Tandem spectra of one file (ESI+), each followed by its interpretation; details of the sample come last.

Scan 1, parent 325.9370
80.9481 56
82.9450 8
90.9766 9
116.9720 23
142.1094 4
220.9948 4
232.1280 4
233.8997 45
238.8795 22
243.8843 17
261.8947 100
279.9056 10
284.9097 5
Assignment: Likely inorganic or metal-containing ion. Estimated probability 0.80. Retention time: 415 s.

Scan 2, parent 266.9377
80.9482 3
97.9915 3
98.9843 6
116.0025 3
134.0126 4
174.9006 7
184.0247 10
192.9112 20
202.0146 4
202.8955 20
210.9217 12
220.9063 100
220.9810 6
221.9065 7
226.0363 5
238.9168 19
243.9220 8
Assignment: Likely inorganic or metal-containing ion. Estimated probability 0.80. Retention time: 410 s.

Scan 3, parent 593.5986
80.9482 4
309.3258 33 C20H41N2+
310.3094 100 C20H40NO+
311.3136 10
327.3366 26 C20H43N2O+
593.5978 5 C38H77N2O2+ (precursor)
Assignment: [M+H]+ of C38H76N2O2; probably CCCCCCCCCCCCCCCCCC(=O)NCCNC(=O)CCCCCCCCCCCCCCCCC or a near isomer. Likely class: Fatty Acyls. Estimated probability 0.75. Retention time: 425 s.
Possible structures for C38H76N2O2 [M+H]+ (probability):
  CCCCCCCCCCCCCCCCCC(=O)NCCNC(=O)CCCCCCCCCCCCCCCCC: 75%
  none of these: 25%

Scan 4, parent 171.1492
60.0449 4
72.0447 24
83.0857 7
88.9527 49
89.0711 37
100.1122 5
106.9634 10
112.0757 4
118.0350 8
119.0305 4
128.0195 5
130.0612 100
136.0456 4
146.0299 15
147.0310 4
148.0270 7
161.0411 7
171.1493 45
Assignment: Composition C9H19N2O+; not identified further. This scan alone may not settle the call. Much of the strong signal is not assigned to this ion. Retention time: 425 s.

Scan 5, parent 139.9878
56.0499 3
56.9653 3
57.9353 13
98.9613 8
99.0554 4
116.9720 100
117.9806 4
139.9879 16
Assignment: Likely inorganic or metal-containing ion. This scan alone may not settle the call. Estimated probability 0.78. Retention time: 421 s.

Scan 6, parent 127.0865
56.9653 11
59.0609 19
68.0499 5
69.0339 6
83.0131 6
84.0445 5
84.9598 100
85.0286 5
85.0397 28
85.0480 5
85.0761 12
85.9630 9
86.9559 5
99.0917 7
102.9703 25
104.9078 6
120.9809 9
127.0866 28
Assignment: Composition C6H11N2O+; not identified further. This scan alone may not settle the call. Retention time: 424 s.

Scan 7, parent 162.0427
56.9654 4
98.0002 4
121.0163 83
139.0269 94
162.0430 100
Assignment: Composition C6H9KN3+; not identified further. Another ion of the same compound would help confirm this. Retention time: 414 s.

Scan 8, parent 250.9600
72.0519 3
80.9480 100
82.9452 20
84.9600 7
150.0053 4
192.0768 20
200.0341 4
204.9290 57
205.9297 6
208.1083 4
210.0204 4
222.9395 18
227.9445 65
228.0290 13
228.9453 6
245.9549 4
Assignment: Likely inorganic or metal-containing ion. Estimated probability 0.80. Retention time: 411 s.

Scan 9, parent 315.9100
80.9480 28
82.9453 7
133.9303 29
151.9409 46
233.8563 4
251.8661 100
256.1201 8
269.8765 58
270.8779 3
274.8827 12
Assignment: Likely inorganic or metal-containing ion. Estimated probability 0.80. Retention time: 420 s.

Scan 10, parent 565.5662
66.0078 5
80.9480 10
146.0030 6
195.8710 6
220.2672 6
281.2946 28 C18H37N2+
282.2785 98 C18H36NO+
299.3058 23 C18H39N2O+
309.3260 21 C20H41N2+
310.3087 100
311.3125 7
327.3373 27 C20H43N2O+
Assignment: Composition C36H73N2O2+; not identified further. Likely class: Fatty Acyls. Estimated probability 1.00. Retention time: 417 s.

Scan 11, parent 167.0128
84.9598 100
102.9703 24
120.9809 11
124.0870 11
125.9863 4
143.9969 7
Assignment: Likely calcium adduct ion: CaC5H7N2O2+. Estimated probability 0.89. Retention time: 419 s.

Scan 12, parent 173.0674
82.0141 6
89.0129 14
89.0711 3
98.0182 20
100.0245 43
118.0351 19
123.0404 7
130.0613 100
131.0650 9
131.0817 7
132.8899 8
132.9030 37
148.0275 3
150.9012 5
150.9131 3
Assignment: Mass differences fit HNCO to 130.0613. Retention time: 422 s.

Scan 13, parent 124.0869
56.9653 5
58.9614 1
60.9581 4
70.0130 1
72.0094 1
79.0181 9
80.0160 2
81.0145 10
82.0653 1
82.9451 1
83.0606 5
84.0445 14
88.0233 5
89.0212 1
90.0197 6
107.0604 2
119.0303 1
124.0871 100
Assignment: Composition C6H10N3+; not identified further. Retention time: 414 s.

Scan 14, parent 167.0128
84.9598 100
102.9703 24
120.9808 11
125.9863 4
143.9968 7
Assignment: Likely calcium adduct ion: CaC5H7N2O2+. Estimated probability 0.89. Retention time: 408 s.

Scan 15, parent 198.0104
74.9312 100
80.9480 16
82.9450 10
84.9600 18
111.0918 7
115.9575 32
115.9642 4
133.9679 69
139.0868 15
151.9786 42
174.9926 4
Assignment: Likely inorganic or metal-containing ion. Estimated probability 0.80. Retention time: 413 s.

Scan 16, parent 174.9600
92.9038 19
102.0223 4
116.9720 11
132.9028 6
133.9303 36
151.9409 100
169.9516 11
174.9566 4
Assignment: Likely inorganic or metal-containing ion. Estimated probability 0.80. Retention time: 413 s.

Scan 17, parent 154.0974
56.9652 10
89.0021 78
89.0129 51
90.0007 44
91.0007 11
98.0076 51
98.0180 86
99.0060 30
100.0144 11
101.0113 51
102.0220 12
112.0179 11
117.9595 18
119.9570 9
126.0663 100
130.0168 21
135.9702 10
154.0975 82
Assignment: Likely formula C7H11N3O ([M+H]+, ion C7H12N3O+). Much of the strong signal is not assigned to this ion. Retention time: 409 s.

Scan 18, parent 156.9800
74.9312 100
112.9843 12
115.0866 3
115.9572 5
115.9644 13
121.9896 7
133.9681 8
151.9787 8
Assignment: Likely inorganic or metal-containing ion. Estimated probability 0.80. Retention time: 410 s.

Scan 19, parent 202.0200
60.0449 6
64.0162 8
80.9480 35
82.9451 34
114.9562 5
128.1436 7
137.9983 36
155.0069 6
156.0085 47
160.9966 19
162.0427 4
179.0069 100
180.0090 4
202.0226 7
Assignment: Not annotated. Retention time: 421 s.

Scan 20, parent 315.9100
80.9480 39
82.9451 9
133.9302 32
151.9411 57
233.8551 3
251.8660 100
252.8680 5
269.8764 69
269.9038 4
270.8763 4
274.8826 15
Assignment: Likely inorganic or metal-containing ion. Estimated probability 0.80. Retention time: 410 s.

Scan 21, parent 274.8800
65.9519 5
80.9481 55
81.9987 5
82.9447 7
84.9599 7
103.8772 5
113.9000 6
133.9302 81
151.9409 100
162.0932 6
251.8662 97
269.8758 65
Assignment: Likely inorganic or metal-containing ion. Estimated probability 0.80. Retention time: 409 s.

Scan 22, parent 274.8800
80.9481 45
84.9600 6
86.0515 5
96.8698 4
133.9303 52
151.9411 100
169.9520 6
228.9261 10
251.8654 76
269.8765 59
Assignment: Likely inorganic or metal-containing ion. Estimated probability 0.80. Retention time: 419 s.

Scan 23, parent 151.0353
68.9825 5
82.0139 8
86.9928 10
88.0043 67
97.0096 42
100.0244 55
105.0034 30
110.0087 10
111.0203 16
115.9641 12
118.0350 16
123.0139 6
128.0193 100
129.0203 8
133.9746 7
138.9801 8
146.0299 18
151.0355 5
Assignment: Likely magnesium adduct ion: MgC5H7N2O2+. This scan alone may not settle the call. Estimated probability 0.80. Retention time: 416 s.

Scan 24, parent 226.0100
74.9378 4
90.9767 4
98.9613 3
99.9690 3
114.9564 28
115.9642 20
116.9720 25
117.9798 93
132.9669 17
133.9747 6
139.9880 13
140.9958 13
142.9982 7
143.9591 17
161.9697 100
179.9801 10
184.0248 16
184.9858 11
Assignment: Likely inorganic or metal-containing ion. Estimated probability 0.80. Retention time: 425 s.

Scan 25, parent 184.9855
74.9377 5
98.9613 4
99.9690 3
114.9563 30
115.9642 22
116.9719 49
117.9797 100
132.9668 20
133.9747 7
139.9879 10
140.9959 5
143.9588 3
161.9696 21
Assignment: Likely inorganic or metal-containing ion. Estimated probability 0.80. Retention time: 408 s.

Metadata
Source given for the study: environmental samples
Instrument: Q Exactive
Preparation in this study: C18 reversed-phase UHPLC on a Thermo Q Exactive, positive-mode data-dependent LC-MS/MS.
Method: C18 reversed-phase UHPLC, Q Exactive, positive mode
Title: EMP 500 Metabolomics
Repository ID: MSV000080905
